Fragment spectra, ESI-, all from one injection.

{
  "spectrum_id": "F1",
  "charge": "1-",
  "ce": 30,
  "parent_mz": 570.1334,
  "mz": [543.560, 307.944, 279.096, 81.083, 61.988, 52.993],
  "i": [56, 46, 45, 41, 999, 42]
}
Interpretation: Candidate ion formulas, none certain: C19H29N3O15P- (score 0.11, explains 69%). Retention time: 12.9 min.

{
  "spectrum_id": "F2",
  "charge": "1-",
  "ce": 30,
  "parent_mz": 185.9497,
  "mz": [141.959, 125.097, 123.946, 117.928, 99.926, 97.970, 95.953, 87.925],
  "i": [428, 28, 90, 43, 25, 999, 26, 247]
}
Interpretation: Likely inorganic or metal-containing ion. Retention time: 13.0 min.

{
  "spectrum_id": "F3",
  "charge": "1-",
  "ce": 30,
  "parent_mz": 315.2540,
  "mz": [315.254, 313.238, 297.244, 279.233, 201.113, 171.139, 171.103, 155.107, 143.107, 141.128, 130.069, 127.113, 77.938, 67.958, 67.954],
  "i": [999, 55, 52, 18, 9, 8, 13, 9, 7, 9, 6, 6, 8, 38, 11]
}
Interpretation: Ion formula C18H35O4-; adduct and structure open. Retention time: 13.0 min.
Peaks: m/z 127.113 C8H15O- | m/z 141.128 C9H17O- | m/z 143.107 C8H15O2- | m/z 155.107 C9H15O2- | m/z 171.103 C9H15O3- | m/z 171.139 C10H19O2- | m/z 201.113 C10H17O4- | m/z 279.233 C18H31O2- (loss of 2 H2O) | m/z 297.244 C18H33O3- (loss of H2O) | m/z 315.254 C18H35O4- (precursor)

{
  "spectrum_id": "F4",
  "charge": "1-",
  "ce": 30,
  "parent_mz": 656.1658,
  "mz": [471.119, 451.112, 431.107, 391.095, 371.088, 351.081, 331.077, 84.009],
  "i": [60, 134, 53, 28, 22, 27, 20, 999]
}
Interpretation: Candidate ion formulas, none certain: C28H34NO15S- (score 0.14, explains 97%). Retention time: 13.0 min.

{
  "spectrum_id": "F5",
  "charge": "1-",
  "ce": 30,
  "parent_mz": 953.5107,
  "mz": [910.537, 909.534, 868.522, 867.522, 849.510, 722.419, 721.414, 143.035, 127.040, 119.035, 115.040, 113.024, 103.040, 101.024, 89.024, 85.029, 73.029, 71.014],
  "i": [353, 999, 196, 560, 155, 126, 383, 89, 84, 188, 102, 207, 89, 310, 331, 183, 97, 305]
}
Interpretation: Ion formula probably C49H77O18-. Retention time: 13.0 min.

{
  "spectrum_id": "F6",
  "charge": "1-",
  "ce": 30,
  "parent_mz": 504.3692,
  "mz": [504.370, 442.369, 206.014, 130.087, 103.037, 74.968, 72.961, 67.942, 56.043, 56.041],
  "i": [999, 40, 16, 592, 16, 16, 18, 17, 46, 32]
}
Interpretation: Candidate ion formulas, none certain: C30H50NO5- (score 0.65, explains 48%). If right, neutral C30H51NO5, [M-H]-. Under C30H50NO5-: fragments: 442.369 C29H48NO2-, 130.087 C6H12NO2-. Retention time: 13.0 min.

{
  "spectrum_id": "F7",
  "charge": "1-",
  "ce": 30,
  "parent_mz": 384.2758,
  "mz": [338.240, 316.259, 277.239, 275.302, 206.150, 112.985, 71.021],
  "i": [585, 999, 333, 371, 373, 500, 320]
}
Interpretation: Ion formula probably C21H38NO5-. Some main peaks are unassigned, so the spectrum may be mixed. Retention time: 13.1 min.

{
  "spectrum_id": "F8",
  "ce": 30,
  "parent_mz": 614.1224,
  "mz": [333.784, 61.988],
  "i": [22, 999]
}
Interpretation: Candidate ion formulas, none certain: C32H25NO10P- (score 0.32, explains 55%). Retention time: 13.2 min.

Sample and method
Instrument: Thermo Scientific Q Exactive Plus
